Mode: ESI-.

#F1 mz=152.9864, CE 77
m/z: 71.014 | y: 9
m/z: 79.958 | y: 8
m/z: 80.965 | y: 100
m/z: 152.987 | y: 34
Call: [M-H]- of C3H6O5S; best candidate, uncertain: 3-Sulfopropanoic acid, O=C(O)CCS(=O)(=O)O. RT 12.6 min.
Annotated peaks: 152.987: C3H5O5S- precursor; 80.965: HO3S-; 71.014: C3H3O2-
Structure candidates for C3H6O5S [M-H]-, most likely first: 3-Sulfopropanoic acid, O=C(O)CCS(=O)(=O)O, p=58%; 3-hydroxy-2-oxopropane-1-sulfonic acid, O=C(CO)CS(=O)(=O)O, p=5%; not listed, p=37%

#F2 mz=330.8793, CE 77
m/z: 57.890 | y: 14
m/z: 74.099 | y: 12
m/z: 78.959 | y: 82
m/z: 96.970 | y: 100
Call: Reads as inorganic or metal-containing ion. RT 12.5 min.

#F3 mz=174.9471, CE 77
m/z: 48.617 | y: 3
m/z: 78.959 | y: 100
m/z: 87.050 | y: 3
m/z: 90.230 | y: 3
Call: Ion formula probably CH4O6PS-. This scan alone may not settle the call. RT 12.5 min.
Annotated peaks: 78.959: O3P-

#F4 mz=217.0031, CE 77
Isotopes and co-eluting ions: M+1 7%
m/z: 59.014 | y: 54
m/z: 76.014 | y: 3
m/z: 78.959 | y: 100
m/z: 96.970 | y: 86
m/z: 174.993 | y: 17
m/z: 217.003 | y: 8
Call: Reads as inorganic or metal-containing ion. This scan alone may not settle the call. RT 12.5 min.

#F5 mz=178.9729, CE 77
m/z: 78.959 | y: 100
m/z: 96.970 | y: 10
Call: Ion formula probably C2H5NaO6P-. Another ion of the same compound would help confirm this. The spectrum may be mixed. RT 12.5 min.
Annotated peaks: 96.970: H2O4P-; 78.959: O3P-

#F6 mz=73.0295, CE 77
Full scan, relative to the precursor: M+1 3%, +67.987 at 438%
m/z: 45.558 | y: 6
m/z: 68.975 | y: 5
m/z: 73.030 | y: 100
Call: Ion formula probably C3H5O2-. This scan alone may not settle the call. RT 12.5 min.

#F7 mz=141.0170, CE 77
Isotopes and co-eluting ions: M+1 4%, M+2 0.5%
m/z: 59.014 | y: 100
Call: Ion formula probably C4H6NaO4-. Another ion of the same compound would help confirm this. RT 12.5 min.
Annotated peaks: 59.014: C2H3O2-

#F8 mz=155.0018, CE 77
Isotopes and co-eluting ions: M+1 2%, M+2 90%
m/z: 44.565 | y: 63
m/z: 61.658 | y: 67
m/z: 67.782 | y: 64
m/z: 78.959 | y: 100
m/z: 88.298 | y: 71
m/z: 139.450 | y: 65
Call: Ion formula probably C3H7O5S-. This scan alone may not settle the call. Much of the strong signal is not assigned to this ion. RT 12.5 min.

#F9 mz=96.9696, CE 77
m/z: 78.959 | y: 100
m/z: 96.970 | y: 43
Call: The ion is CH2ClO3-. This scan alone may not settle the call. RT 12.5 min.
Annotated peaks: 96.970: CH2ClO3- precursor; 78.959: CClO2-
Structure candidates for CH3ClO3 [M-H]-, most likely first: chloromethanetriol, OC(O)(O)Cl, p=30%; chloro(trioxidanyl)methane, OOOCCl, p=4%; not listed, p=66%

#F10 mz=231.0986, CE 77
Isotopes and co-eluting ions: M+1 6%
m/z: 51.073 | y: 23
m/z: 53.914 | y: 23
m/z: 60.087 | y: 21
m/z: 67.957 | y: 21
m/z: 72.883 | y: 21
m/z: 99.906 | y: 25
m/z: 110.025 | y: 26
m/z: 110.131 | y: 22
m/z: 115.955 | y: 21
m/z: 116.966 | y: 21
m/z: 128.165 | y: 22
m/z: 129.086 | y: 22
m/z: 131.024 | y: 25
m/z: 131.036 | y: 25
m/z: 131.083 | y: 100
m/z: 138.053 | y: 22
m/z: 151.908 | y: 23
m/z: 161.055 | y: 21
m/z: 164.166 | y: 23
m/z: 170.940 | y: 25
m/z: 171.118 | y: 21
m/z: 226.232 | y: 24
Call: Ion C9H15N2O5-, likely [M-H]- of C9H16N2O5; structure open. Much of the strong signal is not assigned to this ion. RT 12.6 min.

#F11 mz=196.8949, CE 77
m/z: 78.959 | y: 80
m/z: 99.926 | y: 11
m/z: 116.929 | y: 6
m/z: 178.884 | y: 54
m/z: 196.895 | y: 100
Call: Reads as inorganic or metal-containing ion. RT 12.5 min.

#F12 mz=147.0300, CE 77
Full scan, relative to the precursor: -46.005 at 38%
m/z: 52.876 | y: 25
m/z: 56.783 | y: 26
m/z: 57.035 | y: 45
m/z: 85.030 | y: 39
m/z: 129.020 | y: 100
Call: The ion is C5H7O5-. RT 12.5 min.
Annotated peaks: 129.020: C5H5O4-; 85.030: C4H5O2-; 57.035: C3H5O-

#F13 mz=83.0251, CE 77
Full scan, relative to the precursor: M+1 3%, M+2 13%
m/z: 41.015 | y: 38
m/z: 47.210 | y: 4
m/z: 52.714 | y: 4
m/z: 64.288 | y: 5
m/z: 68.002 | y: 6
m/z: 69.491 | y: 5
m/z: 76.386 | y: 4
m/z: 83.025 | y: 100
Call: Ion C3H3N2O-, likely [M-H]- of C3H4N2O; structure open. RT 12.5 min.
Annotated peaks: 83.025: C3H3N2O- precursor; 68.002: C2N2O-•
Structure candidates for C3H4N2O [M-H]-, most likely first: N-cyanoacetamide, CC(=O)NC#N, p=43%; not listed, p=57%

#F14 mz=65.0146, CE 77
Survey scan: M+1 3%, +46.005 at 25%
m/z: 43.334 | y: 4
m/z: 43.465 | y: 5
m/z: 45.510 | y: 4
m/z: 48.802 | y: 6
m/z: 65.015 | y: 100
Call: Ion formula probably C3HN2-. This scan alone may not settle the call. RT 12.5 min.

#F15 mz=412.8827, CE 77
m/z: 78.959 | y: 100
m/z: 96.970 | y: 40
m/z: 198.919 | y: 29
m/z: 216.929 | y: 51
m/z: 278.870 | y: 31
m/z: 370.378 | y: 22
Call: Reads as inorganic or metal-containing ion. RT 12.5 min.

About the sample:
Organism: Escherichia coli
Acquired on: Thermo Orbitrap Exploris 240
Time: 2 h
Treatment: untreated growth control
Strain: clinical isolate
Material: bacterial cell pellet
Sample metadata: sample source: E coli bacteria medium supernatant; timepoint: 2h
Study: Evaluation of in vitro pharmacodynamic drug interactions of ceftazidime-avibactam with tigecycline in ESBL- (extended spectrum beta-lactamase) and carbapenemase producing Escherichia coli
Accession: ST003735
